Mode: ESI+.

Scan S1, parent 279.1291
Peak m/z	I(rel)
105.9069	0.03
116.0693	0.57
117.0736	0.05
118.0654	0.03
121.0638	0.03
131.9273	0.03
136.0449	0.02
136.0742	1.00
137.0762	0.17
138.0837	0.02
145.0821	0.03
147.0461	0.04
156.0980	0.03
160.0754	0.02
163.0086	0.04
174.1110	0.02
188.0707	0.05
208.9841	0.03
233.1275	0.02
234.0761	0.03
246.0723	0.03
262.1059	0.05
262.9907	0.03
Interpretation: Formula candidates: C9H19N4O6+ (44% of fragment height); C13H19N4OS+ (55% of fragment height). Small ions: 116.0693 C5H10NO2+. Retention 1.8 min.

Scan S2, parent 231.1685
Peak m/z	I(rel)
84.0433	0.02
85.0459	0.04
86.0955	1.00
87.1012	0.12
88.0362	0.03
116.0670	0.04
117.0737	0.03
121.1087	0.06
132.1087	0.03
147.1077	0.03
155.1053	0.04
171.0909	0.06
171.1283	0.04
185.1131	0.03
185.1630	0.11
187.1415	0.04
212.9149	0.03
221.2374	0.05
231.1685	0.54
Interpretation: C11H23N2O3+; most likely C11H22N2O3 as [M+H]+. No structure assigned. Likely class: Carboxylic acids and derivatives. A better scan would help confirm this. Retention 1.8 min.
Ranked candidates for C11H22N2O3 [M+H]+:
CCCCNCC(=O)NC(C(=O)O)C(C)C 29%
H-Ile-Val-OH, CCC(C)C(N)C(=O)NC(C(=O)O)C(C)C 3%
Valylleucine, CC(C)CC(NC(=O)C(N)C(C)C)C(=O)O 3%
other 65%
Annotated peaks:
231.1685: C11H23N2O3+ (precursor)
155.1053: C9H15O2+ (loss of C2H8N2O)
86.0955: C5H12N+ (loss of C6H11NO3)

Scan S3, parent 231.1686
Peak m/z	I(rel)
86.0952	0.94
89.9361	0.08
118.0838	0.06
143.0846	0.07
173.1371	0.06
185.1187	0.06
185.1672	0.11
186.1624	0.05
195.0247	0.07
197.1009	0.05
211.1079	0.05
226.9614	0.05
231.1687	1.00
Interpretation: The ion is C11H23N2O3+. A better scan would help confirm this. Retention 1.8 min.

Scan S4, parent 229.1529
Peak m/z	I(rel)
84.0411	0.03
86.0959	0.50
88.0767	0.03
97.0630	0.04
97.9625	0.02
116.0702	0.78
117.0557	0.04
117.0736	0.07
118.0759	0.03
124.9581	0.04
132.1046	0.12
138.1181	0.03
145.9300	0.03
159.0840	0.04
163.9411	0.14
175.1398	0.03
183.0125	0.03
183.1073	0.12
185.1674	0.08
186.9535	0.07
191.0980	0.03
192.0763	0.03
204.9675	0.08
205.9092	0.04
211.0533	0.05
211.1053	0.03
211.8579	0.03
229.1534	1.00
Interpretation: C11H21N2O3+; most likely C11H20N2O3 as [M+H]+. No structure assigned. Likely class: Carboxylic acids and derivatives. A better scan would help confirm this. Retention 1.9 min.
Annotated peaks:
229.1534: C11H21N2O3+ (precursor)
116.0702: C5H10NO2+ (loss of C6H11NO)
86.0959: C5H12N+ (loss of C6H9NO3)

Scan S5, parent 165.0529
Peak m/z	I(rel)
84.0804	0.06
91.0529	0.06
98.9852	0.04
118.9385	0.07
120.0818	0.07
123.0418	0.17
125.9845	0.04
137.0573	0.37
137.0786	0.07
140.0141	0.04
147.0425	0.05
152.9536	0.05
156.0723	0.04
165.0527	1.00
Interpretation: Neutral losses: H2O to 147.0425, CO to 137.0573, C2H2O to 123.0418, C2H2O3 to 91.0529. Retention 2.0 min.

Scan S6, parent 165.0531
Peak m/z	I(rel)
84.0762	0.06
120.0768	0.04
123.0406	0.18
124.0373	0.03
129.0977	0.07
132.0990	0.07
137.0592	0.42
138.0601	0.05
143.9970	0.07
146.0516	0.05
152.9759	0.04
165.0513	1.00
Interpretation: Best ion formula, uncertain: C7H10NaO3+. A better scan would help confirm this. Retention 2.0 min.

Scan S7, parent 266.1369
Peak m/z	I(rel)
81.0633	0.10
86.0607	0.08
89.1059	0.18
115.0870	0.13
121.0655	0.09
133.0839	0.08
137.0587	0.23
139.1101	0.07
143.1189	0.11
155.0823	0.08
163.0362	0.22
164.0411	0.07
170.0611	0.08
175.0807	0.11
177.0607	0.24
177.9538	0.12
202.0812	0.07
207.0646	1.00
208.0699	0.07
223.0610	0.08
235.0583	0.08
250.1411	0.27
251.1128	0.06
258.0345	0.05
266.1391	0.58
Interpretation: Best ion formula, uncertain: C14H20NO4+. A better scan would help confirm this. Retention 2.1 min.

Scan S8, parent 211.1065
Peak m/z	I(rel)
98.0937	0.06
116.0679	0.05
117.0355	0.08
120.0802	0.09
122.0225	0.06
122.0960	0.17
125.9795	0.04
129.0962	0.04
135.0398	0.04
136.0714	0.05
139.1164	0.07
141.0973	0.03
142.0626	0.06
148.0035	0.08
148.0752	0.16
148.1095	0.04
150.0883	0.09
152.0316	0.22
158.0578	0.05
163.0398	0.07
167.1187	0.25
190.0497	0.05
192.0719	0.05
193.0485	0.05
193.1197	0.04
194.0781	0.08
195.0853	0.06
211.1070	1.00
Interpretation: The ion is C10H15N2O3+. A better scan would help confirm this. Retention 2.1 min.

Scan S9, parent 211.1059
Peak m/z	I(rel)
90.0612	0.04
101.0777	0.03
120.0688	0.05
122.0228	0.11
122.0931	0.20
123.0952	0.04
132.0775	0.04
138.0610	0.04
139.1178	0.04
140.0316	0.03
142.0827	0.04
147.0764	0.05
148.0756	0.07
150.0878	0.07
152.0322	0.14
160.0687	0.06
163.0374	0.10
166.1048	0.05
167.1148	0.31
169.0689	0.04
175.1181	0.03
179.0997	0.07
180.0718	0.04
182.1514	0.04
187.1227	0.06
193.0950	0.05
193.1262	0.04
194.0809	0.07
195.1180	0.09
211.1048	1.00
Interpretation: Formula candidates: C8H16N2NaO3+ (42% of fragment height). Neutral losses: H2O to 193.0950, CO2 to 167.1148, C3H9N to 152.0322. Retention 2.2 min.

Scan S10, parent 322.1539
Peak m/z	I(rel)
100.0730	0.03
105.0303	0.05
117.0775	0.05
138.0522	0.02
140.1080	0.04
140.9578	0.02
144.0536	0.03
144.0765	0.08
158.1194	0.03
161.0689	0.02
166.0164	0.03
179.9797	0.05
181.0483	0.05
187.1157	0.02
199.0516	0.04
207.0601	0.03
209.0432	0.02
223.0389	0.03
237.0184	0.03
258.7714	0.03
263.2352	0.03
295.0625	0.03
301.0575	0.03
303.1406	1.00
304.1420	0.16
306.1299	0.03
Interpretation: Best ion formula, uncertain: C19H20N3O2+. A better scan would help confirm this. Retention 2.2 min.

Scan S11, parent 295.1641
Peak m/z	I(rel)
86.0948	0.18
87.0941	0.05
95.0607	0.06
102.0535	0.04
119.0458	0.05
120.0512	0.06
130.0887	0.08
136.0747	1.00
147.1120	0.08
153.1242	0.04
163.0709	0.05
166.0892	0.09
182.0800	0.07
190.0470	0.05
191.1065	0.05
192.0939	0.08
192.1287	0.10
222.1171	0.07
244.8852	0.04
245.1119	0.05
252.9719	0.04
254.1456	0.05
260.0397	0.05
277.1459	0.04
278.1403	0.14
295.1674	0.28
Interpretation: Tentatively H-Tyr-Leu-OH, CC(C)CC(NC(=O)C(N)Cc1ccc(O)cc1)C(=O)O or a related isomer (C15H22N2O4, [M+H]+). Likely class: Carboxylic acids and derivatives. Retention 2.2 min.
Ranked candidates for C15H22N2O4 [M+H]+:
H-Tyr-Leu-OH, CC(C)CC(NC(=O)C(N)Cc1ccc(O)cc1)C(=O)O 7%
H-Tyr-Ile-OH, CCC(C)C(NC(=O)C(N)Cc1ccc(O)cc1)C(=O)O 4%
other 89%
Annotated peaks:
295.1674: C15H23N2O4+ (precursor)
191.1065: C12H15O2+ (loss of C3H8N2O2)
182.0800: C9H12NO3+ (loss of C6H11NO)
163.0709: C5H11N2O4+ (loss of C10H12)
147.1120: C6H15N2O2+ (loss of C9H8O2)
136.0747: C8H10NO+ (loss of C7H13NO3)
119.0458: C3H7N2O3+ (loss of C12H16O)
95.0607: C5H7N2+

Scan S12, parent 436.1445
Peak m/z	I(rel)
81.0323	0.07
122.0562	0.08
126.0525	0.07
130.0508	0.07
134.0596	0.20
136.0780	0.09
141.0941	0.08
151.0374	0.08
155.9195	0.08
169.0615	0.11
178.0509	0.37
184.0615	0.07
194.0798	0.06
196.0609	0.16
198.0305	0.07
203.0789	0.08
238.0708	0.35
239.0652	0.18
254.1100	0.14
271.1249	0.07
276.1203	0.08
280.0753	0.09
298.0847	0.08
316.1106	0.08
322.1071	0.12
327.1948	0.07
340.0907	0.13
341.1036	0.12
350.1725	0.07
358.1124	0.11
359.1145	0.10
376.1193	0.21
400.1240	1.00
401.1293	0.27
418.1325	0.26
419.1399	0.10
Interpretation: C17H26NO12+; most likely C17H25NO12 as [M+H]+. No structure assigned. A better scan would help confirm this. Retention 2.2 min.
Ranked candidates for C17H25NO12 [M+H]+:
CC(=O)NC1C(O)CC(O)(C(=O)O)OC1C(OC(C)=O)C(COC(C)=O)OC(C)=O 9%
CC(=O)NC1C(OC(C)=O)CC(O)(C(=O)O)OC1C(OC(C)=O)C(O)COC(C)=O 3%
other 88%
Annotated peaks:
419.1399: C17H25NO11+•
418.1325: C17H24NO11+ (loss of H2O)
400.1240: C17H22NO10+ (loss of 2 H2O)
358.1124: C15H20NO9+ (loss of C2H6O3)
238.0708: C11H12NO5+ (loss of C6H14O7)
196.0609: C9H10NO4+
194.0798: C10H12NO3+
134.0596: C8H8NO+
81.0323: C5H5O+

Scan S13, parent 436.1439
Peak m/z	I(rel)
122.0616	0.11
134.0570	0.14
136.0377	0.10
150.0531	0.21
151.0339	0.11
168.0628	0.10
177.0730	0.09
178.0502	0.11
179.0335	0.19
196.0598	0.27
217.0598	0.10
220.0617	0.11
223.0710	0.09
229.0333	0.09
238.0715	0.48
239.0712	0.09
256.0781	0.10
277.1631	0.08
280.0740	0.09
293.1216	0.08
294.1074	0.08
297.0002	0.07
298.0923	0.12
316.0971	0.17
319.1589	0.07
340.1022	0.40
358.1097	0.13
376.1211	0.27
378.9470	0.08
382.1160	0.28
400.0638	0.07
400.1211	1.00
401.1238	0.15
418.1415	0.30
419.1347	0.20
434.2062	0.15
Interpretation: C17H26NO12+; most likely C17H25NO12 as [M+H]+. No structure assigned. Retention 2.3 min.
Ranked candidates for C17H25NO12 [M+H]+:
CC(=O)NC1C(O)CC(O)(C(=O)O)OC1C(OC(C)=O)C(COC(C)=O)OC(C)=O 9%
CC(=O)NC1C(OC(C)=O)CC(O)(C(=O)O)OC1C(OC(C)=O)C(O)COC(C)=O 4%
other 87%
Annotated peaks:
400.1211: C17H22NO10+ (loss of 2 H2O)
376.1211: C15H22NO10+ (loss of C2H4O2)
340.1022: C15H18NO8+ (loss of C2H8O4)
298.0923: C13H16NO7+ (loss of C4H10O5)
293.1216: C12H21O8+ (loss of C5H5NO4)
239.0712: C15H11O3+ (loss of C2H15NO9)
238.0715: C11H12NO5+ (loss of C6H14O7)
229.0333: C9H9O7+
196.0598: C9H10NO4+
179.0335: C9H7O4+
178.0502: C9H8NO3+

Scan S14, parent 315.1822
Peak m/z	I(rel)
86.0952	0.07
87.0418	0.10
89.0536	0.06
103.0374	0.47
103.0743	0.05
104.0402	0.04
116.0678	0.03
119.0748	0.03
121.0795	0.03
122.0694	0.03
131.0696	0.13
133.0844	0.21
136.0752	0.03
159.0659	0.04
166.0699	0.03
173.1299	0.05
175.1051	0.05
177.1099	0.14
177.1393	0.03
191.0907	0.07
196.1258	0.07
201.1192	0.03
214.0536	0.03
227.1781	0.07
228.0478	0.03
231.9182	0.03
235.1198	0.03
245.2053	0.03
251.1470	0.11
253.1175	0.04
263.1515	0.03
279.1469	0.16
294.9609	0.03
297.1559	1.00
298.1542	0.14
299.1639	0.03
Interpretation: Neutral losses: NH3 to 298.1542. Small ions: 86.0952 C5H12N+. Retention 2.3 min.

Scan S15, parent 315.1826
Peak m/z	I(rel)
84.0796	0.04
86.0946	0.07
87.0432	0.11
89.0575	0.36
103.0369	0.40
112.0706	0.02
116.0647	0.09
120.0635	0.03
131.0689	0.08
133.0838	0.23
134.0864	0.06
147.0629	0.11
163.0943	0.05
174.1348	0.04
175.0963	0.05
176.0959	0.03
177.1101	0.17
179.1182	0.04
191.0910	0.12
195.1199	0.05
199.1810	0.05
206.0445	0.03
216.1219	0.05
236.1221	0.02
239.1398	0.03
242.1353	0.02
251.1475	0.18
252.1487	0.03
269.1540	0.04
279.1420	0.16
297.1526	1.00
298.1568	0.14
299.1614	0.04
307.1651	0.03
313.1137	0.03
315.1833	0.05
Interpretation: Reads as magnesium adduct ion (MgC15H31O3S+). Retention 2.3 min.

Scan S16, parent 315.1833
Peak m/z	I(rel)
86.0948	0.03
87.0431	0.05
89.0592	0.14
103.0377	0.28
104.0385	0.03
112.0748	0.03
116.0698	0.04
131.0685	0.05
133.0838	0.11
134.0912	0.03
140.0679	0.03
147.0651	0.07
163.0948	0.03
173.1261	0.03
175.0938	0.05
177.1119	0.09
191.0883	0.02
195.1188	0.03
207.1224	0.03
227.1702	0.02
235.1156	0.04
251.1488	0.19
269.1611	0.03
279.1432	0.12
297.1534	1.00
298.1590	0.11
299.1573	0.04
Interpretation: Reads as magnesium adduct ion (MgC15H31O3S+). Retention 2.3 min.

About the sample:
Organism: Homo sapiens
Instrument: maXis
Study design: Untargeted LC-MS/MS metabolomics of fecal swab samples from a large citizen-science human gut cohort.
Clinical group: unhealthy (not otherwise specified)
Extract: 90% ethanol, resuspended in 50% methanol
Material: feces
Title: AmericanGut3K dataset
